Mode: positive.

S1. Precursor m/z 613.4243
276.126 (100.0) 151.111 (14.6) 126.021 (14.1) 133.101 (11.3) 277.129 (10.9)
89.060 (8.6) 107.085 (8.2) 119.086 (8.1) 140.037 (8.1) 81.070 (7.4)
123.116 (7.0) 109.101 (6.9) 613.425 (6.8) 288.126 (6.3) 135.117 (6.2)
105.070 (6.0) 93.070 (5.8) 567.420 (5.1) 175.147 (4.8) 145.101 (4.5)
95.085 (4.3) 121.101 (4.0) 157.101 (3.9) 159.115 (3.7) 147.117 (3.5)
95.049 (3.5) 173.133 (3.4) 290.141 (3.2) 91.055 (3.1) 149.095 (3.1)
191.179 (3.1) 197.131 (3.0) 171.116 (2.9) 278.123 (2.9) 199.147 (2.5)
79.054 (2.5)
Low-mass fragments fit 135.117 C10H15+, 133.101 C10H13+, 123.116 C9H15+, 119.086 C9H11+, 109.101 C8H13+, 107.085 C8H11+, 105.070 C8H9+, 93.070 C7H9+, 89.060 C4H9O2+, 81.070 C6H9+. Ranked ion formulas (unconfirmed): C36H57N2O6+ (96% of fragment height). RT 16.7 min.

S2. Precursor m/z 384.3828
384.383 (100.0) [C24H50NO2+ (precursor)] 366.373 (20.3) [C24H48NO+ loss of H2O] 194.026 (11.9) 367.375 (5.9) 95.086 (5.6) [C7H11+]
81.070 (4.4) [C6H9+] 109.101 (4.3) [C8H13+] 83.086 (3.0) [C6H11+] 348.362 (2.5) [C24H46N+ loss of 2 H2O] 382.368 (2.5)
97.101 (2.4) [C7H13+] 93.069 (2.4) [C7H9+] 107.085 (2.0) [C8H11+]
Likely formula C24H49NO2 ([M+H]+, ion C24H50NO2+). RT 16.5 min.

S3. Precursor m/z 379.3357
379.335 (100.0) [C28H43+ (precursor)] 157.101 (49.5) [C12H13+] 159.116 (21.3) [C12H15+] 95.085 (10.7) [C7H11+] 158.104 (5.3)
377.319 (5.1) 109.101 (4.0) [C8H13+] 81.070 (3.9) [C6H9+] 171.117 (3.8) [C13H15+]
Ion formula probably C28H43+. RT 16.5 min.
Structure candidates, most likely first: Cc1c2c(cc3c1CCC1(C)C3CCC1C(C)CCC(C)C(C)C)CC(O)CC2 as [M+H-H2O]+ 7%; Cc1c2c(cc3c1CCC1(C)C3CCC1C(C)CCC(C)C(C)C)CCC=C2 as [M+H]+ 6%; other 87%

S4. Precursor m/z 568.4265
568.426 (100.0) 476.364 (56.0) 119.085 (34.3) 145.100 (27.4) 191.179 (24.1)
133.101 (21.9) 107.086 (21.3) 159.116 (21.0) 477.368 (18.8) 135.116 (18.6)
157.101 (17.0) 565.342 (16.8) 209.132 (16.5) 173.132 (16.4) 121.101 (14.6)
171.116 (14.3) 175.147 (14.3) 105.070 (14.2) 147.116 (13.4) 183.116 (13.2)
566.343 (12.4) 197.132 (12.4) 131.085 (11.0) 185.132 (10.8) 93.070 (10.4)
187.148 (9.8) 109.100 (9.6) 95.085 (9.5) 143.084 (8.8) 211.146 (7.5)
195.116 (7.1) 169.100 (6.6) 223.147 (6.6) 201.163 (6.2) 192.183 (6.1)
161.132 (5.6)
Low-mass fragments fit 173.132 C13H17+, 161.132 C12H17+, 159.116 C12H15+, 157.101 C12H13+, 147.116 C11H15+, 135.116 C10H15+, 133.101 C10H13+, 121.101 C9H13+, 119.085 C9H11+, 107.086 C8H11+, 105.070 C8H9+, 95.085 C7H11+, 93.070 C7H9+. RT 16.6 min.

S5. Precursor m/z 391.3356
391.335 (100.0) [C29H43+ (precursor)] 157.101 (50.8) [C12H13+] 159.116 (15.6) [C12H15+] 83.085 (9.0) [C6H11+] 121.101 (6.4) [C9H13+]
184.072 (6.4) 183.116 (5.6) [C14H15+] 251.178 (5.5) [C19H23+] 107.085 (5.4) [C8H11+] 95.086 (4.8) [C7H11+]
81.069 (4.8) [C6H9+] 93.070 (4.8) [C7H9+]
Ion formula probably C29H43+. This ion alone may not settle the call. RT 16.8 min.

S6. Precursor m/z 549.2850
549.286 (100.0) [C34H37N4O3+ (precursor)] 547.270 (17.2) 521.289 (10.8) [C33H37N4O2+ loss of CO] 435.253 (8.8) [C29H31N4+] 447.217 (6.7) [C29H27N4O+]
191.178 (6.2)
Ion formula probably C34H37N4O3+. RT 16.9 min.

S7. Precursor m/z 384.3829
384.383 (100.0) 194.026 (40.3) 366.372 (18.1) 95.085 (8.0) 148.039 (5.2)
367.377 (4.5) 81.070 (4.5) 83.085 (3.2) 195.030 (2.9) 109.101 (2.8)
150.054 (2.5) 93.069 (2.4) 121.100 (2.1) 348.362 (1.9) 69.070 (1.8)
Likely formula C24H49NO2 ([M+H]+, ion C24H50NO2+). RT 16.5 min.

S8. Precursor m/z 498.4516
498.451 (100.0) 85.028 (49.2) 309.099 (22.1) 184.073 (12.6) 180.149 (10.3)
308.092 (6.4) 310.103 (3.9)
Ion formula C30H60NO4+; adduct and structure open. This scan alone may not settle the call. RT 17.0 min.

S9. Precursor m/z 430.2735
430.274 (100.0) [C29H36NO2+ (precursor)] 239.094 (75.2) [C15H13NO2+•] 240.099 (14.8) 238.086 (4.5) [C15H12NO2+]
Likely formula C29H35NO2 ([M+H]+, ion C29H36NO2+). RT 16.9 min.
Structure candidates for C29H35NO2 [M+H]+, most likely first: CC1=CCCC2C1(C)CCC(C)C2(C)Cc1cc(O)cc2nc(Cc3ccccc3)oc12 (in silico) 14%; other 86%

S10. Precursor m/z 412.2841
412.284 (100.0) [C26H38NO3+ (precursor)] 220.096 (99.3) [C12H14NO3+] 221.102 (26.1) 179.057 (12.1) [C9H9NO3+•] 184.072 (5.8)
222.109 (4.8) 191.179 (2.1)
Ion formula probably C26H38NO3+. RT 16.5 min.
Structure candidates for C26H37NO3 [M+H]+, most likely first: CCCN1Cc2c(cc(O)c3c2OC2(C3)C(C)CCC3C(C)(C)CCCC32C)C1=O (in silico) 11%; other 89%

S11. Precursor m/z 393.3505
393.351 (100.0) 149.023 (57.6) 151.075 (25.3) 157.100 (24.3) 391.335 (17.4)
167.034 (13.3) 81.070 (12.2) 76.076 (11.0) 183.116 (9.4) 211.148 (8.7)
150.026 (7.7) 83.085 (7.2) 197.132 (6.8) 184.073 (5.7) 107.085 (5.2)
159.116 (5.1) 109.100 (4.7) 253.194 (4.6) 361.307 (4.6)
Ion formula probably C29H45+. This scan alone may not settle the call. RT 16.9 min.

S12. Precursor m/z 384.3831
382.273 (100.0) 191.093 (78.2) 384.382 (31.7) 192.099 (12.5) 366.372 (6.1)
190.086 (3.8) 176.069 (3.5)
Ion formula probably C24H50NO2+. RT 16.8 min.

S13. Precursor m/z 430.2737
430.273 (100.0) [C29H36NO2+ (precursor)] 239.093 (70.3) [C15H13NO2+•] 240.098 (16.8) 238.085 (4.4) [C15H12NO2+] 161.047 (3.6)
241.103 (1.4)
Likely formula C29H35NO2 ([M+H]+, ion C29H36NO2+). RT 16.9 min.
Structure candidates for C29H35NO2 [M+H]+, most likely first: CC1=CCCC2C1(C)CCC(C)C2(C)Cc1cc(O)cc2nc(Cc3ccccc3)oc12 (in silico) 14%; other 86%

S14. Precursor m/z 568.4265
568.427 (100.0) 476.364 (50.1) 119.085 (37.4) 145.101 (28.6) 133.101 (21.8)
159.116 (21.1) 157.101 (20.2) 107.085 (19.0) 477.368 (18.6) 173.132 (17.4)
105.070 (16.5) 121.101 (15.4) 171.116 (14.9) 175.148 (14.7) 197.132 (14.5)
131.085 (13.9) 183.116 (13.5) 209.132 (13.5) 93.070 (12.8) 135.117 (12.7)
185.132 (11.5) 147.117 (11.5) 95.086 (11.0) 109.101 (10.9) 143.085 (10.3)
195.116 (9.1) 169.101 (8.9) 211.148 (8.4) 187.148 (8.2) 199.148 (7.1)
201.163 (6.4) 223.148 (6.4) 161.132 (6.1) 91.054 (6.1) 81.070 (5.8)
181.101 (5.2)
Low-mass fragments fit 173.132 C13H17+, 171.116 C13H15+, 169.101 C13H13+, 161.132 C12H17+, 159.116 C12H15+, 157.101 C12H13+, 147.117 C11H15+, 145.101 C11H13+, 143.085 C11H11+, 135.117 C10H15+, 133.101 C10H13+, 131.085 C10H11+, 121.101 C9H13+, 119.085 C9H11+, 109.101 C8H13+, 107.085 C8H11+, 105.070 C8H9+, 95.086 C7H11+, 93.070 C7H9+, 91.054 C7H7+, 81.070 C6H9+. Ranked ion formulas (unconfirmed): C36H59NO2P+ (100% of fragment height). RT 16.7 min.

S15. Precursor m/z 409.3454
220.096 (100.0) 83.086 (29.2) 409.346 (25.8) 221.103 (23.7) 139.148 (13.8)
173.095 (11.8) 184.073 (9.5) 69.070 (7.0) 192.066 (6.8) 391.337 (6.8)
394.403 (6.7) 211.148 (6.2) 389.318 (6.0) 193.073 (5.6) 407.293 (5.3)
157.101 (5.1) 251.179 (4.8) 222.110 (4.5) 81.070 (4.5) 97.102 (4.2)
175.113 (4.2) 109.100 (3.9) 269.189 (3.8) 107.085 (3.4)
Ion formula C29H45O+; adduct and structure open. This scan alone may not settle the call. Some main peaks are unassigned, so the spectrum may be mixed. RT 16.6 min.

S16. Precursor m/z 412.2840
220.096 (100.0) [C12H14NO3+] 412.284 (90.4) [C26H38NO3+ (precursor)] 221.102 (27.4) 184.073 (15.3) 179.057 (7.7)
144.080 (3.7) 109.101 (3.6) 83.085 (3.5) 220.131 (3.4) 222.108 (3.3)
95.086 (3.2) 395.331 (3.1) 173.095 (3.0)
Ion formula probably C26H38NO3+. RT 16.5 min.
Structure candidates for C26H37NO3 [M+H]+, most likely first: CCCN1Cc2c(cc(O)c3c2OC2(C3)C(C)CCC3C(C)(C)CCCC32C)C1=O (in silico) 11%; other 89%

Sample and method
Sample origin: Smenospongia (sponge)
Sample: method: C18 reversed phase, positive ESI, Bruker ImpactII Qq-TOF; setting: Florida Keys; extract: dichloromethane-methanol (1:1); material: frozen sponge tissue
Data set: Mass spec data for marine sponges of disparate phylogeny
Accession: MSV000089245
